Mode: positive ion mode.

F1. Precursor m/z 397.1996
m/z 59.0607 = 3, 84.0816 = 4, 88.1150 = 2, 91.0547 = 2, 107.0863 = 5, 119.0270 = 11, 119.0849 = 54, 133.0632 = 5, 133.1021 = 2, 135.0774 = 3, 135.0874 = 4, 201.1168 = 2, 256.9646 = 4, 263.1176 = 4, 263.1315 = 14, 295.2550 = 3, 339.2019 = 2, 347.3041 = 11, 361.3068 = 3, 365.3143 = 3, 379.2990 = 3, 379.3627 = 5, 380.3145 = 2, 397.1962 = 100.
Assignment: By mass alone: 119.0849 C9H11+, 107.0863 C8H11+, 84.0816 C5H10N+, 59.0607 C2H7N2+. No formula scored well. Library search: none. RT 3.1 min.

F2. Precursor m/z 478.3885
m/z 88.1130 = 79 "C5H14N+", 478.3877 = 100 "C29H52NO4+ precursor".
Assignment: Tentative composition C29H52NO4+. RT 2.9 min.

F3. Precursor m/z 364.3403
m/z 89.0609 = 19, 133.0879 = 7, 151.0966 = 100 "C6H15O4+", 347.3143 = 43 "C20H43O4+ loss of NH3", 364.3410 = 42 "C20H46NO4+ precursor".
Assignment: [M+NH4]+ of C20H42O4; probably 2-[2-(2-tetradecoxyethoxy)ethoxy]ethanol, CCCCCCCCCCCCCCOCCOCCOCCO or a near isomer. Likely class: Organooxygen compounds. RT 2.7 min.
Candidates for C20H42O4 [M+NH4]+, with the chance of each: 2-[2-(2-tetradecoxyethoxy)ethoxy]ethanol, CCCCCCCCCCCCCCOCCOCCOCCO: 72% | not listed: 28%

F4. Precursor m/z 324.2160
m/z 149.0222 = 72 "C8H5O3+ loss of C10H25NO", 205.0853 = 28, 279.0916 = 4, 279.1586 = 57 "C16H23O4+ loss of C2H7N", 289.1694 = 5, 324.2169 = 100 "C18H30NO4+ precursor".
Assignment: Composition C18H30NO4+; not identified further. A better scan would help confirm this. RT 2.8 min.

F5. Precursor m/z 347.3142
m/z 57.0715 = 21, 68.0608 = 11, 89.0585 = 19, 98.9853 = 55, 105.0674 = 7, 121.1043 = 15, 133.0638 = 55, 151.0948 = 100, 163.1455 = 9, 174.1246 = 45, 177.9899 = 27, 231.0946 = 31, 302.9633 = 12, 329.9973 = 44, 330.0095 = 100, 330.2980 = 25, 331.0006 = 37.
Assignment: Composition C20H43O4+; not identified further. A better scan would help confirm this. RT 2.7 min.

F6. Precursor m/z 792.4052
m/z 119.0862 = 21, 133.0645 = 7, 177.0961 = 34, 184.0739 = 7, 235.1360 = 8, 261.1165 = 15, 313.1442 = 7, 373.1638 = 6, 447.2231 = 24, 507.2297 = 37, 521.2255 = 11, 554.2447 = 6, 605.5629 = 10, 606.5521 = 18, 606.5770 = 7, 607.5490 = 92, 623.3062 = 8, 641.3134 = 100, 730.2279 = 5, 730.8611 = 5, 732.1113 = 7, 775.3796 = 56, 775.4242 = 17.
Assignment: Mass differences fit NH3 to 775.3796. By mass alone: 119.0862 C9H11+. No formula scored well. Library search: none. RT 2.9 min.

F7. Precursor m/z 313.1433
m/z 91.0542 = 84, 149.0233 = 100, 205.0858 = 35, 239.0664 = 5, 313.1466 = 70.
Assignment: Formula candidates: C19H21O4+ 0.84. Top candidate: [M+H]+ of C19H20O4. If C19H21O4+: fragment formulas: 205.0858 C12H13O3+, 149.0233 C8H5O3+, 91.0542 C7H7+. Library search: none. RT 3.0 min.

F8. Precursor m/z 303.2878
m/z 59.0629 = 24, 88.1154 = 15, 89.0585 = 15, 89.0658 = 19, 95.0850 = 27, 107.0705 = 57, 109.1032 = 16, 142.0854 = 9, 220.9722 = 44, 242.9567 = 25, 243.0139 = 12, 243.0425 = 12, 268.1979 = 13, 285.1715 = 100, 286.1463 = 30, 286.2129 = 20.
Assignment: Tentative composition C18H39O3+. This ion alone may not settle the call. RT 2.8 min.

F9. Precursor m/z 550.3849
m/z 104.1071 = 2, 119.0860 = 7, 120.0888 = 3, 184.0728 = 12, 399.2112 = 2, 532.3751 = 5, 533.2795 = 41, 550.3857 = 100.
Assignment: Composition C28H57NO7P+; not identified further. RT 2.7 min.

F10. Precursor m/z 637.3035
m/z 337.0236 = 8, 393.0857 = 9 "C15H23O8P2+", 469.1165 = 6 "C21H27O8P2+ loss of C12H24", 525.1792 = 27 "C25H35O8P2+ loss of C8H16", 581.2407 = 73 "C29H43O8P2+ loss of C4H8", 637.3027 = 100 "C33H51O8P2+ precursor".
Assignment: Tentative composition C33H51O8P2+. This ion alone may not settle the call. RT 2.7 min.

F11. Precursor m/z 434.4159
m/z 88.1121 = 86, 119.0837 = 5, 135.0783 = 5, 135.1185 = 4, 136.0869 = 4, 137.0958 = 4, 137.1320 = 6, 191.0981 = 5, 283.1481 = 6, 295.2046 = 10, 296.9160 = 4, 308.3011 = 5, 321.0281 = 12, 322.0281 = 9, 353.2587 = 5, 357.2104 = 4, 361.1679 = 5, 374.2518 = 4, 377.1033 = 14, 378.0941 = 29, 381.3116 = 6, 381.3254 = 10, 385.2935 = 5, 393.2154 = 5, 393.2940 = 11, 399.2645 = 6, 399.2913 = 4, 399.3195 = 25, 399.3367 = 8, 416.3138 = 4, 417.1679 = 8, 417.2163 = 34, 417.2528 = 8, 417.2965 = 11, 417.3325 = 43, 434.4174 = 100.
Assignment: By mass alone: 137.1320 C10H17+, 88.1121 C5H14N+. No formula scored well. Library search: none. RT 2.8 min.

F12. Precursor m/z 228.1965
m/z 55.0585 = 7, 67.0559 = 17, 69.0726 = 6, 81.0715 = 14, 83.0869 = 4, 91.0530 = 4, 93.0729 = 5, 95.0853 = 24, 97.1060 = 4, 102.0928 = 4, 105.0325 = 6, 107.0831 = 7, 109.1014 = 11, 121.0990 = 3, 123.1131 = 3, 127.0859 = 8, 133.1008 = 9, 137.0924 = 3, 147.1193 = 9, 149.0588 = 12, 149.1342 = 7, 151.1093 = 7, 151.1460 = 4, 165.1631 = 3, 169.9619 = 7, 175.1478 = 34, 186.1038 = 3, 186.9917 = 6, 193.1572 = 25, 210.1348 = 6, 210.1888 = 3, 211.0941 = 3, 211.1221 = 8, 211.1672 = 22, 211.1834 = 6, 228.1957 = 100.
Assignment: Composition C13H26NO2+; not identified further. A better scan would help confirm this. RT 3.1 min.

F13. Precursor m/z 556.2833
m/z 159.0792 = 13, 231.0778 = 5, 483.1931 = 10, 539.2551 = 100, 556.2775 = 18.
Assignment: Mass differences fit NH3 to 539.2551. Formula candidates: C30H42N3O5S+ 0.22. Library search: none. RT 3.0 min.

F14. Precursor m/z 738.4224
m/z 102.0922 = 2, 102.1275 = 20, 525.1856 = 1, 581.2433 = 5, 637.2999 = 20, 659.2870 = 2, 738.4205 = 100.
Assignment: By mass alone: 102.1275 C6H16N+, 102.0922 C5H12NO+. No formula scored well. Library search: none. RT 2.6 min.

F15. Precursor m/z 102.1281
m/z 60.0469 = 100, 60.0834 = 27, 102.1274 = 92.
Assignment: Tentative composition C6H16N+. Much of the strong signal is not assigned to this ion. RT 2.9 min.

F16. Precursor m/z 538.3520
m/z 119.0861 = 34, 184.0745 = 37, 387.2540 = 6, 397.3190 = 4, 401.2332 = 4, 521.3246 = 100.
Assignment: Mass differences fit NH3 to 521.3246. By mass alone: 119.0861 C9H11+. Formula candidates: C25H52N3O7S+ 0.09. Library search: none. RT 2.7 min.

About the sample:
Organism: Mus musculus
Study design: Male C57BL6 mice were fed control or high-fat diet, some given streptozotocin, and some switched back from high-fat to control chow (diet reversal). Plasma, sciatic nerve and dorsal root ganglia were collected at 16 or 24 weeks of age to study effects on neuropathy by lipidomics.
Sample: strain: C57BL/6; time: 24 weeks of age; treatment: control diet; material: sciatic nerve
Title: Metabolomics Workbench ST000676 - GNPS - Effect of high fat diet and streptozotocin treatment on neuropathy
